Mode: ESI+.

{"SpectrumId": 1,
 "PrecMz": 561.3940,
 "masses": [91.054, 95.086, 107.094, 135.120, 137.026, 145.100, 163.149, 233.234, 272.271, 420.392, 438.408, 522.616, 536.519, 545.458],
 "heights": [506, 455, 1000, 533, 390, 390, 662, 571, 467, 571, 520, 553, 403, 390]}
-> By mass alone: 163.149 C12H19+, 95.086 C7H11+, 91.054 C7H7+. RT = 457 s

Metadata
Sample origin: Lecanicillium psalliotae
Acquired on: Xevo TQ MS
This injection: strain: H35; medium: oats
Data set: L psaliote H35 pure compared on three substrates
